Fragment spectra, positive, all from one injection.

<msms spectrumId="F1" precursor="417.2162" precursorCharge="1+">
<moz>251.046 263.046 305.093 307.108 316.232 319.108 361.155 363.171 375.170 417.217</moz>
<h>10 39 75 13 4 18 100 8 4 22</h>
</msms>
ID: Precursor loses C4H8 to 361.155. Ranked ion formulas (unconfirmed): C24H34O4P+ (score 0.41, explains 90%). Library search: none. Retention 1598 s.

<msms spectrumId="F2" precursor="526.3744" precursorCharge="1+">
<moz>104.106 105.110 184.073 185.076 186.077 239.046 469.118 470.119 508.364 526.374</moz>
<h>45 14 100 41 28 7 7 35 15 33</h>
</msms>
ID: Ion formula C26H55NO7P+; adduct and structure open. Class: Glycerophospholipids. What was isolated is the M+2 isotope of that ion. Estimated probability 0.95. Retention 1448 s.

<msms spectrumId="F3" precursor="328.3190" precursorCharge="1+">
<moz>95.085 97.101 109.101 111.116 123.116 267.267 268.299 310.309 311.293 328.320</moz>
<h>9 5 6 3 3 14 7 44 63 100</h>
<assignment>"C7H11+" "C7H13+" "C8H13+" "C8H15+" "C9H15+" "C18H35O+" "C18H38N+" "C20H40NO+" "C20H39O2+" "C20H42NO2+ precursor"</assignment>
</msms>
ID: Tentatively NAE 18:0, CCCCCCCCCCCCCCCCCC(=O)NCCO or a related isomer (C20H41NO2, [M+H]+). Class: Organonitrogen compounds. Estimated probability 0.70. Retention 1539 s.
Candidates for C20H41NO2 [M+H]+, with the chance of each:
- NAE 18:0, CCCCCCCCCCCCCCCCCC(=O)NCCO, p=0.70
- none of these, p=0.30

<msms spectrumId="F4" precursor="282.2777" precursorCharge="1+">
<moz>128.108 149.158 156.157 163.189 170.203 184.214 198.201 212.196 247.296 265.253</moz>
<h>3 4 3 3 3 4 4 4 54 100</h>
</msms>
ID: Best ion formula, uncertain: C18H36NO+. Retention 1568 s.

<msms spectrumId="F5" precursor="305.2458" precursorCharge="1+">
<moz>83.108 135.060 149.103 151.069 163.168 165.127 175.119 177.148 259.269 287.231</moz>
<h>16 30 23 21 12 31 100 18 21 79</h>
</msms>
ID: Best ion formula, uncertain: C20H33O2+. Much of the strong signal is not assigned to this ion. Retention 1447 s.

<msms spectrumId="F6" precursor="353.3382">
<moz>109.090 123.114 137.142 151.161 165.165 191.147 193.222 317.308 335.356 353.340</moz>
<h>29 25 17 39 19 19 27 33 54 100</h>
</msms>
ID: Ion formula C23H45O2+; adduct and structure open. A better scan would help confirm this. Much of the strong signal is not assigned to this ion. Retention 1505 s.

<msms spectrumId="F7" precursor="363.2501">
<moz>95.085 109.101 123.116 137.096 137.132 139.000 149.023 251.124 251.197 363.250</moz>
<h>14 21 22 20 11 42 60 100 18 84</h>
<assignment>"C7H11+" "C8H13+" "C9H15+" "C9H13O+" "C10H17+" "C4H4NaO4+" "" "C12H20NaO4+" "C14H28NaO2+" "C20H36NaO4+ precursor"</assignment>
</msms>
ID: Best ion formula, uncertain: C20H36NaO4+. The call may need more than this one scan. Estimated probability 0.63. Retention 1564 s.
Candidates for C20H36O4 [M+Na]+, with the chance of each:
- 12-acetyloxyoctadec-9-enoic acid, CCCCCCC(CC=CCCCCCCCC(=O)O)OC(C)=O, p=0.06
- 8-acetyloxyoctadec-9-enoic acid, CCCCCCCCC=CC(CCCCCCC(=O)O)OC(C)=O, p=0.04
- none of these, p=0.90

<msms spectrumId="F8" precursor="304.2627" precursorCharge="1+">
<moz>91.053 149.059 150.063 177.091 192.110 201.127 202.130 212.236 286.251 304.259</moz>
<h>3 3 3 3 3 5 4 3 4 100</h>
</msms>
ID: Precursor loses H2O to 286.251. Fragments with one fitting formula: 91.053 C7H7+. Often a marker: 91.053 (benzyl or tropylium); isomers are possible. No formula scored well. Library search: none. Retention 1528 s.

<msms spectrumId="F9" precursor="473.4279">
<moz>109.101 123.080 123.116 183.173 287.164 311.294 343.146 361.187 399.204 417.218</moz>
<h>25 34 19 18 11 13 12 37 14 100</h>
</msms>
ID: Fragments with one fitting formula: 123.116 C9H15+, 123.080 C8H11O+, 109.101 C8H13+. No formula scored well. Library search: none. Retention 1551 s.

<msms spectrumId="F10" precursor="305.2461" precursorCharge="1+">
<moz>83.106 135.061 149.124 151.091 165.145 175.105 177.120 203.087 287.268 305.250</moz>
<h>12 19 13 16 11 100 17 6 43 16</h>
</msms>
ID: Ion formula C20H33O2+; adduct and structure open. A better scan would help confirm this. Much of the strong signal is not assigned to this ion. Retention 1588 s.

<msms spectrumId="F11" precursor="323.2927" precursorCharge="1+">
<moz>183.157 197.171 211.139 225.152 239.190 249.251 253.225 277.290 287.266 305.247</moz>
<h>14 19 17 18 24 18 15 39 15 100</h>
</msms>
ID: Ion formula C21H39O2+; adduct and structure open. A better scan would help confirm this. Much of the strong signal is not assigned to this ion. Retention 1581 s.

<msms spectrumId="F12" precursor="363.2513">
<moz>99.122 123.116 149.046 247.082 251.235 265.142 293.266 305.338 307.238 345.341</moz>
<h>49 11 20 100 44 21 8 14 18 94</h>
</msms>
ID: Ion formula C22H35O4+; adduct and structure open. A better scan would help confirm this. Retention 1489 s.

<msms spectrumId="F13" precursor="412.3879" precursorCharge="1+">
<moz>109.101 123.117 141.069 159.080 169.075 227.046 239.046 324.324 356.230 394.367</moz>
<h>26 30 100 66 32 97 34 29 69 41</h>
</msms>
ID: Fragments with one fitting formula: 141.069 C11H9+, 123.117 C9H15+, 109.101 C8H13+. No formula scored well. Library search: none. Retention 1454 s.

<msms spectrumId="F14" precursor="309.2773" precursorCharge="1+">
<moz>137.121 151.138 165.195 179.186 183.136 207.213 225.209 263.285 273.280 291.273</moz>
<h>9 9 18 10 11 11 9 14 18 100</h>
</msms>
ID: Likely formula C20H36O2 ([M+H]+, ion C20H37O2+). Much of the strong signal is not assigned to this ion. Retention 1475 s.

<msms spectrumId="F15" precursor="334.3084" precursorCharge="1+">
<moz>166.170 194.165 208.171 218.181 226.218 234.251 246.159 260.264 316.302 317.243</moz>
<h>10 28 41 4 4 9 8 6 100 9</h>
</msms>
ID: Best ion formula, uncertain: C22H40NO+. Retention 1582 s.

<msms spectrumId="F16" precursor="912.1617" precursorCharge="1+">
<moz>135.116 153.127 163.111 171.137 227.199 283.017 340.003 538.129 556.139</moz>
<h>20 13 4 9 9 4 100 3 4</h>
<assignment>"C10H15+" "C10H17O+" "" "C10H19O2+" "C14H27O2+" "" "" "" ""</assignment>
</msms>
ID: Tentatively 3-Hydroxy-3-methylglutaryl-CoA, CC(O)(CC(=O)O)CC(=O)SCCNC(=O)CCNC(=O)C(O)C(C)(C)COP(=O)(O)OP(=O)(O)OCC1OC(n2cnc3c(N)ncnc32)C(O)C1OP(=O)(O)O or a related isomer (C27H44N7O20P3S, [M+H]+). Estimated probability 0.54. Retention 1496 s.
Candidates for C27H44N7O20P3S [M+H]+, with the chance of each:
- 3-Hydroxy-3-methylglutaryl-CoA, CC(O)(CC(=O)O)CC(=O)SCCNC(=O)CCNC(=O)C(O)C(C)(C)COP(=O)(O)OP(=O)(O)OCC1OC(n2cnc3c(N)ncnc32)C(O)C1OP(=O)(O)O, p=0.38
- none of these, p=0.62

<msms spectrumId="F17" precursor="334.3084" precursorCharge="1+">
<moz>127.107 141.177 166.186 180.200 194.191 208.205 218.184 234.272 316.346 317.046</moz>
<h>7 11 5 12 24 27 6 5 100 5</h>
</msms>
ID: Best ion formula, uncertain: C22H40NO+. Much of the strong signal is not assigned to this ion. Retention 1516 s.

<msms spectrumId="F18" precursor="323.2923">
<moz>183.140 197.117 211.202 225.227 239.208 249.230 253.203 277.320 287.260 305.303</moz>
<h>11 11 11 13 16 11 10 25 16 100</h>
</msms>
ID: Ion formula C21H39O2+; adduct and structure open. A better scan would help confirm this. Much of the strong signal is not assigned to this ion. Retention 1521 s.

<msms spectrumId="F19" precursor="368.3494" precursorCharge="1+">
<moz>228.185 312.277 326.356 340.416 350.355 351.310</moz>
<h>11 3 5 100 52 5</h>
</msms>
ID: Best ion formula, uncertain: C23H46NO2+. A better scan would help confirm this. Much of the strong signal is not assigned to this ion. Retention 1550 s.

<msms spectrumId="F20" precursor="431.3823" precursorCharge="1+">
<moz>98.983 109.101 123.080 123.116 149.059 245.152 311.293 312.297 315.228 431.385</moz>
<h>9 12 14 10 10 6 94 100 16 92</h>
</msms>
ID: Fragments with one fitting formula: 123.116 C9H15+, 123.080 C8H11O+, 109.101 C8H13+. No formula scored well. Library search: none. Retention 1518 s.

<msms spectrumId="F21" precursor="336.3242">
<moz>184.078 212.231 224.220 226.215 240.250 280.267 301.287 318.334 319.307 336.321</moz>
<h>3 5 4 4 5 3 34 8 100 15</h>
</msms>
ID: Best ion formula, uncertain: C22H42NO+. A better scan would help confirm this. Much of the strong signal is not assigned to this ion. Retention 1484 s.

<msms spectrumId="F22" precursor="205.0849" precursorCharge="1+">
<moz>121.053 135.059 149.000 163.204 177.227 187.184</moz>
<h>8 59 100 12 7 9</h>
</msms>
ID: Best ion formula, uncertain: C12H13O3+. A better scan would help confirm this. Much of the strong signal is not assigned to this ion. Retention 1569 s.

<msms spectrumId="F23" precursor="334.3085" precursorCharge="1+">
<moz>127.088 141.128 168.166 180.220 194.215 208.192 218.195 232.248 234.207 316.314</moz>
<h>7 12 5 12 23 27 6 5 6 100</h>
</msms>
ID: Ion formula C22H40NO+; adduct and structure open. A better scan would help confirm this. Much of the strong signal is not assigned to this ion. Retention 1453 s.

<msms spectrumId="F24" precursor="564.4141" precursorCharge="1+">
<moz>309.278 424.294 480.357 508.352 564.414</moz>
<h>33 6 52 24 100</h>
<assignment>"C20H37O2+" "C26H38N3O2+" "C30H46N3O2+" "C31H46N3O3+" "C35H54N3O3+ precursor"</assignment>
</msms>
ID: Best ion formula, uncertain: C35H54N3O3+. Estimated probability 0.52. Retention 1467 s.

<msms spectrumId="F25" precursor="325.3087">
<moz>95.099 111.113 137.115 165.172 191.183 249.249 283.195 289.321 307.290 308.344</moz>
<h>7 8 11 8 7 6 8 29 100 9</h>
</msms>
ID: Ion formula C21H41O2+; adduct and structure open. A better scan would help confirm this. Much of the strong signal is not assigned to this ion. Retention 1542 s.

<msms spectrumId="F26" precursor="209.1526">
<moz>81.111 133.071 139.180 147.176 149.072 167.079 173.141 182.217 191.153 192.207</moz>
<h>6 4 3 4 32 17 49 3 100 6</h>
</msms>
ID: Ion formula C13H21O2+; adduct and structure open. A better scan would help confirm this. Much of the strong signal is not assigned to this ion. Retention 1493 s.

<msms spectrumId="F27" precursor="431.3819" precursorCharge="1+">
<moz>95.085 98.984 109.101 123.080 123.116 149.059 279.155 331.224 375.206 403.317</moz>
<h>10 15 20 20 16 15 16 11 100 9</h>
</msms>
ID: Fragments with one fitting formula: 123.116 C9H15+, 123.080 C8H11O+, 109.101 C8H13+, 95.085 C7H11+. No formula scored well. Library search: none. Retention 1451 s.

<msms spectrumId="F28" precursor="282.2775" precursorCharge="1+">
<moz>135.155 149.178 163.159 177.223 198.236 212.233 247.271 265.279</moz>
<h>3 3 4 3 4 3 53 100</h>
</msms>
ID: Ion formula C18H36NO+; adduct and structure open. A better scan would help confirm this. Much of the strong signal is not assigned to this ion. Retention 1503 s.

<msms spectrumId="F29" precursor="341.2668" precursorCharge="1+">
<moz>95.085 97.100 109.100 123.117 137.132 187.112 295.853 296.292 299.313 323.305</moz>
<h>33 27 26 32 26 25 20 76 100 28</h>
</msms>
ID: Ion formula C20H37O4+; adduct and structure open. This ion alone may not settle the call. Retention 1560 s.

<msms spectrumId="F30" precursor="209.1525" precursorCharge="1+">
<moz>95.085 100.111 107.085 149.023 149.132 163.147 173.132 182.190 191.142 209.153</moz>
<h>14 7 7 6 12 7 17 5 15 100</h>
<assignment>"C7H11+" "" "C8H11+" "" "C11H17+" "C12H19+" "C13H17+" "" "C13H19O+" "C13H21O2+ precursor"</assignment>
</msms>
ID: Likely formula C13H20O2 ([M+H]+, ion C13H21O2+). Estimated probability 0.75. Retention 1555 s.

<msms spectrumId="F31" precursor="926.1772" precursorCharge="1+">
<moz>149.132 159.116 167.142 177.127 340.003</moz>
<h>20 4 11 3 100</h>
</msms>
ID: Fragments with one fitting formula: 167.142 C11H19O+, 149.132 C11H17+. No formula scored well. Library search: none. Retention 1589 s.

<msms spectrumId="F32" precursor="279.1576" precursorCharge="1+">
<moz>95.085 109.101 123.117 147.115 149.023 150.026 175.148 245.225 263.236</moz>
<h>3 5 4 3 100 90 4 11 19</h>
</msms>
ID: Likely formula C16H22O4 ([M+H]+, ion C16H23O4+). Retention 1459 s.

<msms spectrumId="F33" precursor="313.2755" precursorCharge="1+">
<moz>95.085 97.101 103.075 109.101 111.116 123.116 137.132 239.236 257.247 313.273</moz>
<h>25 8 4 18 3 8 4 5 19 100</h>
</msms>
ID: Fragments with one fitting formula: 111.116 C8H15+, 109.101 C8H13+, 103.075 C5H11O2+, 97.101 C7H13+, 95.085 C7H11+. No formula scored well. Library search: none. Retention 1529 s.

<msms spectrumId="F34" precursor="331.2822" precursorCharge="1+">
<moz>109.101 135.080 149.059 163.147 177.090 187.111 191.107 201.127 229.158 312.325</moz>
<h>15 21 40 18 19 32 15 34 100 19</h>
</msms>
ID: Likely formula C19H38O4 ([M+H]+, ion C19H39O4+). Retention 1535 s.

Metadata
Source: Homo sapiens
Acquired on: LTQ Orbitrap Velos
Sample: time: 36 h; extract: MPLEx chloroform phase (lipids); treatment: icMERS-CoV infection; material: primary human microvascular endothelial cells; method: lipidomics, positive mode, HSS T3 column, LTQ Orbitrap Velos
Title: Primary human microvascular endothelial cells lipidome response to an icMERS (GNPS)
